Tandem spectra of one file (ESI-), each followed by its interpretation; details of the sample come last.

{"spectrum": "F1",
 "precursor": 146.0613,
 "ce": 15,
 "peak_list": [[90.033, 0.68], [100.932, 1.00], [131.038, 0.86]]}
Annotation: Ion formula probably C9H8NO-. Some main peaks are unassigned, so the spectrum may be mixed. Observed at 3.6 min.

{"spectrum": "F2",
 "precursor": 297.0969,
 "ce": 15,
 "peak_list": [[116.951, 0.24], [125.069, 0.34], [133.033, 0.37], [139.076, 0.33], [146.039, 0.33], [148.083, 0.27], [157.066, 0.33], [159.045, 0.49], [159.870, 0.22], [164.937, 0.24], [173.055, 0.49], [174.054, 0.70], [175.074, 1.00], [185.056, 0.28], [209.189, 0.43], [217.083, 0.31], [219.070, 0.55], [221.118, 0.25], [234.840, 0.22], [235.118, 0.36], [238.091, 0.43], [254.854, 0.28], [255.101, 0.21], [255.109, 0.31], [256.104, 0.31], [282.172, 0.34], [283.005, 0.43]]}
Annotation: Ion formula probably C14H17O7-. Some main peaks are unassigned, so the spectrum may be mixed. Observed at 4.5 min.

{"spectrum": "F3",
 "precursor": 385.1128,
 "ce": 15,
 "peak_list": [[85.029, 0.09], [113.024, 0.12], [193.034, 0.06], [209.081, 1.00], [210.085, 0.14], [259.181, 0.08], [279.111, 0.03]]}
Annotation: Ion formula probably C13H17N6O8-. Observed at 4.7 min.
Peaks: 85.029 C4H5O2-; 113.024 C5H5O3-; 193.034 C6H9O7-

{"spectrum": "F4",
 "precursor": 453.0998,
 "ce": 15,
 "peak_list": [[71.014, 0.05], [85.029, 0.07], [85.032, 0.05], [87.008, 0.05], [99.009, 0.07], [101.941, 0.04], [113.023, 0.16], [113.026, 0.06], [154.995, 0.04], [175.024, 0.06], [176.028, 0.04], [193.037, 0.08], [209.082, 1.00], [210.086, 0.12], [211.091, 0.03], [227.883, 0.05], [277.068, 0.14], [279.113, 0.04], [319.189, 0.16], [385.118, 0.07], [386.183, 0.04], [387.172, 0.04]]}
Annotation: Ranked ion formulas (unconfirmed): C14H22N4O11P- (79% of fragment height). Neutral losses: C6H8O6 to 277.068. Observed at 4.7 min.

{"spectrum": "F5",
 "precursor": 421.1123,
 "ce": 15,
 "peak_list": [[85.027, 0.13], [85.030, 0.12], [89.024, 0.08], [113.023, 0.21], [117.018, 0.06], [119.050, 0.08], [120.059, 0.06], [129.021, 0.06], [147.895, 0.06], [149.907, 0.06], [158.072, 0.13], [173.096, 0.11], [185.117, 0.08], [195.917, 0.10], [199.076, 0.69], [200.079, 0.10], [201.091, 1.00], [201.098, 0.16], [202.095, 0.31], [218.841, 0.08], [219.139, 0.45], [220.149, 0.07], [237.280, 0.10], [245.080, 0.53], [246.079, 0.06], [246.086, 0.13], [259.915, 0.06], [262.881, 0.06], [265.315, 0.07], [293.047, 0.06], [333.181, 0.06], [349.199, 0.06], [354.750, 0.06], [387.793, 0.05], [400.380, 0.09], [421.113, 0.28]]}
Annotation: Ranked ion formulas (unconfirmed): C14H22N4O9P- (86% of fragment height). Neutral losses: C6H8O6 to 245.080. Observed at 5.0 min.

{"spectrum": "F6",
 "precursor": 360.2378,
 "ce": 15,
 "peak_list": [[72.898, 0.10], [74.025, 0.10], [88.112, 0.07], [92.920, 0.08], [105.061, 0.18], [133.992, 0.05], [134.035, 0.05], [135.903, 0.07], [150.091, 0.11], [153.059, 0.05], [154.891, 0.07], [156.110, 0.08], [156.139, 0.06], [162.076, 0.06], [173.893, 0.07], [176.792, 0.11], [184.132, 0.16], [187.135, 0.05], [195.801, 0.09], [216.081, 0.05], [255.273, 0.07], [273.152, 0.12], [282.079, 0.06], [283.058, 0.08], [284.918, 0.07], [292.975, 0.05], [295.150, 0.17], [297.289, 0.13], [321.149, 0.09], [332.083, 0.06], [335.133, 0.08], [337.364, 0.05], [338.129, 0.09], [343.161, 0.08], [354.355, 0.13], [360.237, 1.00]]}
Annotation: No annotation. Observed at 5.2 min.

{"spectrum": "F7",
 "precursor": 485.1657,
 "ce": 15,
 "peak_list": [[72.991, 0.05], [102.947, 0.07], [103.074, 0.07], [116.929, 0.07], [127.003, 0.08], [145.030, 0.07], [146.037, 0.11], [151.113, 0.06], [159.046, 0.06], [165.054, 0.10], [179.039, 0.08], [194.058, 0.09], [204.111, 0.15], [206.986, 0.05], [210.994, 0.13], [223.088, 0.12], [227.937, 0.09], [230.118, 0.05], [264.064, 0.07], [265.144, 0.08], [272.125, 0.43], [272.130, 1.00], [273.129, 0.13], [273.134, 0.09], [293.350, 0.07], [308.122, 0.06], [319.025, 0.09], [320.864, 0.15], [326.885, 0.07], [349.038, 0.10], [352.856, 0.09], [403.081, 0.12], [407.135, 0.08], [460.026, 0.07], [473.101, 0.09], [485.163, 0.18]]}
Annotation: Ion formula probably C22H29O12-. Another ion of the same compound would help confirm this. Observed at 5.4 min.

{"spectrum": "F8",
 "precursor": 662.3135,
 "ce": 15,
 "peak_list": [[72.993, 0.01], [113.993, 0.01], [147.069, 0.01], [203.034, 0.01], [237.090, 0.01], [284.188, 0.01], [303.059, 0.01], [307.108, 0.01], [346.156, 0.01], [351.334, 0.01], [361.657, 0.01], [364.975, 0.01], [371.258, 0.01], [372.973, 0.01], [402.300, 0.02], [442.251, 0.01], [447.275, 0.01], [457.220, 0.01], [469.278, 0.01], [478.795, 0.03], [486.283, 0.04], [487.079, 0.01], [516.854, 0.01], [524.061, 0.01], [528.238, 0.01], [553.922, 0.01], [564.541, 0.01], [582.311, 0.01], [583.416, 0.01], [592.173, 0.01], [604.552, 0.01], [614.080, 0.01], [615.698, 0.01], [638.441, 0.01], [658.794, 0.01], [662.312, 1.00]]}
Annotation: Neutral losses: C6H8O6 to 486.283. Observed at 5.9 min.

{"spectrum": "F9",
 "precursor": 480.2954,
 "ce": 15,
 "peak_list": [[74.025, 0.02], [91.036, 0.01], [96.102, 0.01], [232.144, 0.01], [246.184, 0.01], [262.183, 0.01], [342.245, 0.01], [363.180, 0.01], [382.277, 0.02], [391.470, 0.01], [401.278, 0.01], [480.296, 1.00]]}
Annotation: Ion formula probably C26H42NO7-. Observed at 6.1 min.
Peaks: 74.025 C2H4NO2-; 262.183 C16H24NO2-; 342.245 C22H32NO2-; 363.180 C20H27O6-; 382.277 C25H36NO2- (CH6O5 lost); 480.296 C26H42NO7- (precursor)
Ranked candidates for C26H43NO7 [M-H]-: CC(CCC(=O)NCC(=O)O)C1CCC2C3C(O)CC4C(O)C(O)CCC4(C)C3CC(O)C12C, p=0.26; none of these, p=0.74

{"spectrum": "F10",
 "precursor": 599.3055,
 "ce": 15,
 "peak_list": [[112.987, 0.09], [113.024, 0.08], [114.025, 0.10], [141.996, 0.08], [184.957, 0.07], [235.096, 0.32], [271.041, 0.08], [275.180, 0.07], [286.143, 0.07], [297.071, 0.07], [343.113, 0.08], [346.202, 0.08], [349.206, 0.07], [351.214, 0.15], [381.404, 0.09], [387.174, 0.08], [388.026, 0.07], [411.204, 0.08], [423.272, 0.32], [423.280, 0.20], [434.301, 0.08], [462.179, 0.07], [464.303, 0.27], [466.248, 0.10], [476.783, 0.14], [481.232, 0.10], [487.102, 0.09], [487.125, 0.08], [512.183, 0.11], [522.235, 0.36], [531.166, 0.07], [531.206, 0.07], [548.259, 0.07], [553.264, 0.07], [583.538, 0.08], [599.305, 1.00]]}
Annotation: Neutral losses: C2H6O to 553.264, C6H8O6 to 423.272. Observed at 6.3 min.

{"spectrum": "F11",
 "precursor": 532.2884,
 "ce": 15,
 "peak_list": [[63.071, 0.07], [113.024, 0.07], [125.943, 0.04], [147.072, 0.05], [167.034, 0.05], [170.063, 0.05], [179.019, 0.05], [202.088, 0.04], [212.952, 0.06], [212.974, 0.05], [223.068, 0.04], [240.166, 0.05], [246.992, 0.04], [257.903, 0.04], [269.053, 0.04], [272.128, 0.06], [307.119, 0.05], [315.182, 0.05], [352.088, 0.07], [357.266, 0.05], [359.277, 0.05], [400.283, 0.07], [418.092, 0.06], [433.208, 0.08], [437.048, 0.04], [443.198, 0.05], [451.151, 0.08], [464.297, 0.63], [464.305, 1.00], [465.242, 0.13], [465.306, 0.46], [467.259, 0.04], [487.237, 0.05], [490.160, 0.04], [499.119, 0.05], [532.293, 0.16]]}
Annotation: [M-H+HCOONa]- of C26H43NO6; a weak lead is glycocholic acid, CC(CCC(=O)NCC(=O)O)C1CCC2C3C(O)CC4CC(O)CCC4(C)C3CC(O)C12C or something close to it. Another ion of the same compound would help confirm this. Observed at 6.6 min.
Peaks: 113.024 C5H5O3-; 167.034 C8H7O4-; 202.088 C12H12NO2-; 315.182 C16H27O6-; 357.266 C20H37O5-; 359.277 C20H39O5-; 464.305 C26H42NO6- (CHNaO2 lost); 467.259 C23H40NaO8- (C4H3N lost); 532.293 C27H43NNaO8- (precursor)

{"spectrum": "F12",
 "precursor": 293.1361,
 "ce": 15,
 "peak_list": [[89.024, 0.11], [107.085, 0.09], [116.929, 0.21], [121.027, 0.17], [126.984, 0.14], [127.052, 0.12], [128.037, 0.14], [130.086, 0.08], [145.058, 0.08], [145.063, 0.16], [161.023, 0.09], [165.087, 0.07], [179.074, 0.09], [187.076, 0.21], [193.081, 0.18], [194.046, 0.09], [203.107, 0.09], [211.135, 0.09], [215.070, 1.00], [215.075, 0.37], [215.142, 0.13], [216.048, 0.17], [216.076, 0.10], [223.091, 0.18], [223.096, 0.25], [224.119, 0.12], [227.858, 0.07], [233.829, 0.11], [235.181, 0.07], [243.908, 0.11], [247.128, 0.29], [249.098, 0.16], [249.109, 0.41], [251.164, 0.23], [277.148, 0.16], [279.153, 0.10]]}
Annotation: Ion formula C14H22NaO5-; adduct and structure open. Another ion of the same compound would help confirm this. Observed at 6.9 min.

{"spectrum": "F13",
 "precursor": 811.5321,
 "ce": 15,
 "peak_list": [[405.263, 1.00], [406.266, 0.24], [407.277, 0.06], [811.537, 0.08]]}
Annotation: Ion formula probably C48H75O10-. Observed at 7.2 min.
Peaks: 405.263 C24H37O5-; 811.537 C48H75O10- (precursor)

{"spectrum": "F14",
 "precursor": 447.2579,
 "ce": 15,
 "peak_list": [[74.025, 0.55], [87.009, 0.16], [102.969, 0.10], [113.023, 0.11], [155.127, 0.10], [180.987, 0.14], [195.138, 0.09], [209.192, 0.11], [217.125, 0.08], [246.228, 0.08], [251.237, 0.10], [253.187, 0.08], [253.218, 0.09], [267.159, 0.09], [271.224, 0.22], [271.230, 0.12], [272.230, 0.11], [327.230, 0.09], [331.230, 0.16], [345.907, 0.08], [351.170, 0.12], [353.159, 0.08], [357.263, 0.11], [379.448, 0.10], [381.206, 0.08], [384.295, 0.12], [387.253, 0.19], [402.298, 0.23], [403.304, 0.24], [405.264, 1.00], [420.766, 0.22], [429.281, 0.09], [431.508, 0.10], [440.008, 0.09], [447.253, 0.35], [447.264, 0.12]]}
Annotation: Neutral losses: C6H8O6 to 271.224. Observed at 7.3 min.

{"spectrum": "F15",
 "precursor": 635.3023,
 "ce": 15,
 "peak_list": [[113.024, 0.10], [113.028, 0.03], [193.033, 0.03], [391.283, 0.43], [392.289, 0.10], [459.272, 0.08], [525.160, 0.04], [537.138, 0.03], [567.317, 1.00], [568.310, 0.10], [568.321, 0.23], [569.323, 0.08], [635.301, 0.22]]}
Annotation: Ion formula probably C31H48NaO12-. Another ion of the same compound would help confirm this. Observed at 7.5 min.
Peaks: 113.024 C5H5O3-; 459.272 C25H40NaO6-; 635.301 C31H48NaO12- (precursor)

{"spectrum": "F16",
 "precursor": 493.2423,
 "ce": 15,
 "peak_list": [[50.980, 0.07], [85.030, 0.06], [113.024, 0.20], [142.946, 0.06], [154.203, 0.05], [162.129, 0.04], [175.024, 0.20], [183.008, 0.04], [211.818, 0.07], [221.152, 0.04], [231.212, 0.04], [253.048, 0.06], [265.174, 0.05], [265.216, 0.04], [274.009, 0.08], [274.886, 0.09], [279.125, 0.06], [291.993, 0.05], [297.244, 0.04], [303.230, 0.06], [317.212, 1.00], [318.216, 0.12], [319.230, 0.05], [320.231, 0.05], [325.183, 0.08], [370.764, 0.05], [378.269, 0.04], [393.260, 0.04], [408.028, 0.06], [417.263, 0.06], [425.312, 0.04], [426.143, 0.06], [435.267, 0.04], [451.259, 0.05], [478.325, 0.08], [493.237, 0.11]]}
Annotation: Neutral losses: C6H8O6 to 317.212. Observed at 7.8 min.

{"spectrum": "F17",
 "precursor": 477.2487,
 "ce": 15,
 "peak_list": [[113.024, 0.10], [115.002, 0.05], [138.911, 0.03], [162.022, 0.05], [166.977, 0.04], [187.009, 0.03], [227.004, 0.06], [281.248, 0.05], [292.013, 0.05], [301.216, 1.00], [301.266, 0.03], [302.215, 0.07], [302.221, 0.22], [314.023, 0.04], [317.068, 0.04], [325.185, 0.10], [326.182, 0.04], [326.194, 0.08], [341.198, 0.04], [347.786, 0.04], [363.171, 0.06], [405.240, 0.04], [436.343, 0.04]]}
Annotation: Ion formula probably C26H37O8-. Observed at 8.5 min.
Peaks: 113.024 C5H5O3-; 115.002 C4H3O4-; 281.248 C18H33O2-; 301.216 C20H29O2-; 325.185 C14H29O8-; 341.198 C18H29O6-

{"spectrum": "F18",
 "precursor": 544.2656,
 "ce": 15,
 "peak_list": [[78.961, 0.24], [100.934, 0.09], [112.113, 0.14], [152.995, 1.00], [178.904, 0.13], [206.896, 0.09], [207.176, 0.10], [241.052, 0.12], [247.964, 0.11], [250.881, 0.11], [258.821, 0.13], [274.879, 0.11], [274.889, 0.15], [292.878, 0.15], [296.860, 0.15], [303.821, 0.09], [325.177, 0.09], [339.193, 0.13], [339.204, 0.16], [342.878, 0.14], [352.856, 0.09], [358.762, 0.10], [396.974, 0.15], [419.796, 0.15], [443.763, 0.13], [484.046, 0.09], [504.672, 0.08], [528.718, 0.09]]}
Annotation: Ranked ion formulas (unconfirmed): C26H43NO9P- (35% of fragment height). Observed at 8.7 min.

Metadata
Instrument: Waters SYNAPT G2-S
